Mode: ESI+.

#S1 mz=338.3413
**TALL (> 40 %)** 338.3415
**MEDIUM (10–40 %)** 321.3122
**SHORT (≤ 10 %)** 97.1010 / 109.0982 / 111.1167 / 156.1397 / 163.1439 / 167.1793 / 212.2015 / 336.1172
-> Fragment formulas: 321.3122 C22H41O+, 167.1793 C12H23+, 111.1167 C8H15+, 97.1010 C7H13+. Tentative composition C22H44NO+. Retention time: 12.4 min.

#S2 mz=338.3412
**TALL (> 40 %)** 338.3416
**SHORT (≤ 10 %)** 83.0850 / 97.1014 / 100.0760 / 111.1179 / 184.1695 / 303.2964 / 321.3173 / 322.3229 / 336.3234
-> Peaks explained: 111.1179 C8H15+, 97.1014 C7H13+, 83.0850 C6H11+. Composition C22H44NO+; not identified further. Retention time: 12.2 min.

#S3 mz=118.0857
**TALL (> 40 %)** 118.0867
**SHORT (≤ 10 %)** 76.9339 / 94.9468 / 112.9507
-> Tentative composition C5H12NO2+. This scan alone may not settle the call. Retention time: 12.6 min.

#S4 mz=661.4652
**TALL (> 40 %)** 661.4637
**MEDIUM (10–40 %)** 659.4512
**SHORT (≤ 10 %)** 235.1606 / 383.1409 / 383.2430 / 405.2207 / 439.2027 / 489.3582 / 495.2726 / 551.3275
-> No confident match or formula. Retention time: 12.1 min.

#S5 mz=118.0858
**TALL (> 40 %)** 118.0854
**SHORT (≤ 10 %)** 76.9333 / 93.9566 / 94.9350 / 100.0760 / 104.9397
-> Tentative composition C5H12NO2+. Retention time: 12.5 min.

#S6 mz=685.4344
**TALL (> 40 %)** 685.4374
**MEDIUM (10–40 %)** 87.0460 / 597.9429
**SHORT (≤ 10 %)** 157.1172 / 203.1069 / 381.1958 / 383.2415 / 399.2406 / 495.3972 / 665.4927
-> Tentative composition C42H63NaO4P+. Another ion of the same compound would help confirm this. Retention time: 12.1 min.

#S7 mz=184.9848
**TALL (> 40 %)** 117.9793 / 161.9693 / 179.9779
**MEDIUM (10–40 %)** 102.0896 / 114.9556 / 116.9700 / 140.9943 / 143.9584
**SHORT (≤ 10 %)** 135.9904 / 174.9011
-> Likely inorganic or metal-containing ion. Retention time: 12.9 min.

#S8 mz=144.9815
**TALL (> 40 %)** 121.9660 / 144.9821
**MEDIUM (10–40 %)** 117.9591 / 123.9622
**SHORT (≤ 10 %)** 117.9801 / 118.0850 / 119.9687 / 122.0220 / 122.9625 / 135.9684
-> Likely inorganic or metal-containing ion. Retention time: 12.0 min.

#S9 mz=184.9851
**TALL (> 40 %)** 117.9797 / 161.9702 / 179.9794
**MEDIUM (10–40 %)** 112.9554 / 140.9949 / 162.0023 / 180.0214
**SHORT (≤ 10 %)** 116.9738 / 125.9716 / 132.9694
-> Likely inorganic or metal-containing ion. Retention time: 12.8 min.

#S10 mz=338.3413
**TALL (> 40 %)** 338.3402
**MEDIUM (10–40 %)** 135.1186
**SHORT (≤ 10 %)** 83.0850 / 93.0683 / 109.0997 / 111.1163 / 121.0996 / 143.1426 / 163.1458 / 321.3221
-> Tentative composition C22H44NO+. Retention time: 12.4 min.

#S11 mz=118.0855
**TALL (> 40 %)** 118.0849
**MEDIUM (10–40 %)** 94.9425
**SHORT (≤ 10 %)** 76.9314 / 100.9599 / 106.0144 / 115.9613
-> Tentative composition C5H12NO2+. This scan alone may not settle the call. Retention time: 12.7 min.

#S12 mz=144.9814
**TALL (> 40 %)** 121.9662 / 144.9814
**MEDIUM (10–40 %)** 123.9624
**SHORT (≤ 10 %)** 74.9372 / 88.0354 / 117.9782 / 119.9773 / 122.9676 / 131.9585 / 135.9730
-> Likely inorganic or metal-containing ion. Retention time: 12.7 min.

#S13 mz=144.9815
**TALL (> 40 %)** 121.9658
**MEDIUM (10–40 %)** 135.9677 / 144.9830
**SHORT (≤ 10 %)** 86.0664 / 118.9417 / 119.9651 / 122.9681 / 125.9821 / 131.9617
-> Likely inorganic or metal-containing ion. Retention time: 12.7 min.

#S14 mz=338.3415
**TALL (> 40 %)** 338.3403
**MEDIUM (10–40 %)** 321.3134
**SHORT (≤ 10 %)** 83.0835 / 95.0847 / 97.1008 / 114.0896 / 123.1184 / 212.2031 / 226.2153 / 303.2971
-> Fragment formulas: 321.3134 C22H41O+, 226.2153 C14H28NO+, 97.1008 C7H13+, 95.0847 C7H11+. Probably FA 22:1 amide, C22H43NO, as [M+H]+. Retention time: 11.9 min.

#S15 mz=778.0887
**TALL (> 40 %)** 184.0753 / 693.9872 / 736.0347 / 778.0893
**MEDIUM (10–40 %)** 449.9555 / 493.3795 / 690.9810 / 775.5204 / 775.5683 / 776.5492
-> Not annotated. Retention time: 12.0 min.

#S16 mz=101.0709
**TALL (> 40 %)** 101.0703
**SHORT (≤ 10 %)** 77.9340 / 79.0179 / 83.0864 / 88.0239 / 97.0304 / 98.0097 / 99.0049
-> Tentative composition C4H9N2O+. This scan alone may not settle the call. Retention time: 12.9 min.

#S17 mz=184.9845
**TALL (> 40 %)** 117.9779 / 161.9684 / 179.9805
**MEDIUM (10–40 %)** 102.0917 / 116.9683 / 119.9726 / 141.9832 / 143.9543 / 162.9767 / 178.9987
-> Likely inorganic or metal-containing ion. Retention time: 12.4 min.

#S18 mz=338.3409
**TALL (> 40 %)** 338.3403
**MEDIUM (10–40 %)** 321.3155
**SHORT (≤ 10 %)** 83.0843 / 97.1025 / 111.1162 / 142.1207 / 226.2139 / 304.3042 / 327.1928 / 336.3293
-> Peaks explained: 321.3155 C22H41O+, 111.1162 C8H15+, 83.0843 C6H11+. Tentatively the lipid FA 22:1 amide (C22H43NO, [M+H]+). Retention time: 11.9 min.

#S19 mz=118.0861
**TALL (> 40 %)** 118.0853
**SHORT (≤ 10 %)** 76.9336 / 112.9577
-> Tentative composition C5H12NO2+. This scan alone may not settle the call. Retention time: 12.6 min.

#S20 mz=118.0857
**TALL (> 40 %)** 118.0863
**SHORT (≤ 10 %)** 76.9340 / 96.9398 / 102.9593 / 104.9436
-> Tentative composition C5H12NO2+. This scan alone may not settle the call. Retention time: 12.5 min.

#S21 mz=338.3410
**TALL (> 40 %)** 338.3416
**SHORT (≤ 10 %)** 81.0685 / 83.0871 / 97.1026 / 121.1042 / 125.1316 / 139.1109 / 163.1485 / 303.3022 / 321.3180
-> Tentatively the lipid FA 22:1 amide (C22H43NO, [M+H]+). Retention time: 12.3 min.

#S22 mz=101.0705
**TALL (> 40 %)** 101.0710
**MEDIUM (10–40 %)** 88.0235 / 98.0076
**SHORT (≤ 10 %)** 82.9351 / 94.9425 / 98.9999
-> Tentative composition C4H9N2O+. This scan alone may not settle the call. Retention time: 12.9 min.

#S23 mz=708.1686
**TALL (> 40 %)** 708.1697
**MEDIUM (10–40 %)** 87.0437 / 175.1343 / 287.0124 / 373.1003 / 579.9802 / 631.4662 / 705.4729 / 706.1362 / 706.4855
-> Small ions: 87.0437 C4H7O2+. Retention time: 11.9 min.

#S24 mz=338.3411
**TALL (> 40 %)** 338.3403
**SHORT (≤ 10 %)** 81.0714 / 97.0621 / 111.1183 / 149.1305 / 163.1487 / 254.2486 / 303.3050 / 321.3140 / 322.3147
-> Peaks explained: 321.3140 C22H41O+, 303.3050 C22H39+, 254.2486 C16H32NO+, 163.1487 C12H19+. Tentatively the lipid FA 22:1 amide (C22H43NO, [M+H]+). Retention time: 12.5 min.

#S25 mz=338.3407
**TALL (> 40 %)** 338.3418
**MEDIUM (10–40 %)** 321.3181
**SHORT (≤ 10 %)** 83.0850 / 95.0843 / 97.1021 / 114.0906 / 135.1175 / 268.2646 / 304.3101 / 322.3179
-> Composition C22H44NO+; not identified further. Retention time: 12.5 min.

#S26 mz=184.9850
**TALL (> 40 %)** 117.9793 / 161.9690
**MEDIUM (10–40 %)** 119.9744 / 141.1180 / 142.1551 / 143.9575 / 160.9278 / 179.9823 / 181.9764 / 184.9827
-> Likely inorganic or metal-containing ion. Retention time: 12.7 min.

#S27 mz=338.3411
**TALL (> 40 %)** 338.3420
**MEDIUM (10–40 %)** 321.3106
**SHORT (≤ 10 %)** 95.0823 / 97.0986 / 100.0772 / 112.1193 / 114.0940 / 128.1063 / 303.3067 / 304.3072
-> Composition C22H44NO+; not identified further. Retention time: 12.4 min.

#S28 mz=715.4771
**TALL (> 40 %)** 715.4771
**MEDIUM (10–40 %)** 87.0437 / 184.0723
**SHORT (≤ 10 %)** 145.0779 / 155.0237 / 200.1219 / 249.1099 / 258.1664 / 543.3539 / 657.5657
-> Small ions: 87.0437 C4H7O2+. Retention time: 12.0 min.

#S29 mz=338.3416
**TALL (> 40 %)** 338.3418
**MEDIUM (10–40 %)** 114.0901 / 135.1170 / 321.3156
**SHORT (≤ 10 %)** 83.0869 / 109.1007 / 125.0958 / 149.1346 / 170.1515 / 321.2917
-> Peaks explained: 321.3156 C22H41O+, 135.1170 C10H15+, 114.0901 C6H12NO+, 109.1007 C8H13+. Tentatively the lipid FA 22:1 amide (C22H43NO, [M+H]+). Retention time: 12.4 min.

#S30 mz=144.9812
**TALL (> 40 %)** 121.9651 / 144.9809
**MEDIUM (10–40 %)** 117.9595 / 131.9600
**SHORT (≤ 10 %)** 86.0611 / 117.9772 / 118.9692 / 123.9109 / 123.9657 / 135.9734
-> Likely inorganic or metal-containing ion. Retention time: 12.6 min.

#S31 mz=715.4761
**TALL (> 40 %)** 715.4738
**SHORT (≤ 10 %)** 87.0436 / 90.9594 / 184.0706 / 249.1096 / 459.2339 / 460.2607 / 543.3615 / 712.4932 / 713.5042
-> Small ions: 87.0436 C4H7O2+. Retention time: 12.0 min.

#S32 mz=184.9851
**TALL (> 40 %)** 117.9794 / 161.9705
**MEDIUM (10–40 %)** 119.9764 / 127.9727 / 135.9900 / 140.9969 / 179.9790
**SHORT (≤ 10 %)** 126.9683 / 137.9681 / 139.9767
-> Likely inorganic or metal-containing ion. Retention time: 12.8 min.

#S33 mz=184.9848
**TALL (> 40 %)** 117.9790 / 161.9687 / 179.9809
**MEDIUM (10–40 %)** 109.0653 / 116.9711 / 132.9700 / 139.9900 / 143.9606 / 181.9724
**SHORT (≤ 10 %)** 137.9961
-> Likely inorganic or metal-containing ion. Retention time: 12.7 min.

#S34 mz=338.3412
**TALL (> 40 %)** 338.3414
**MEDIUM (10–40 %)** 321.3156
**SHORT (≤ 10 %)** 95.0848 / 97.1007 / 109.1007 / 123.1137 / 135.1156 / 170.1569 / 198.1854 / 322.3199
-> Main product ions: 321.3156 C22H41O+, 198.1854 C12H24NO+, 135.1156 C10H15+, 109.1007 C8H13+, 97.1007 C7H13+, 95.0848 C7H11+. Tentatively the lipid FA 22:1 amide (C22H43NO, [M+H]+). Retention time: 12.8 min.

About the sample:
MS platform: maXis
Study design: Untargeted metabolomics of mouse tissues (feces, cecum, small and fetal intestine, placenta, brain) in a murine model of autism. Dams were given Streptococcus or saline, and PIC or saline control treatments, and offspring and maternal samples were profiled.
Run type: blank
Data set: CalTech murine model autism study
Repository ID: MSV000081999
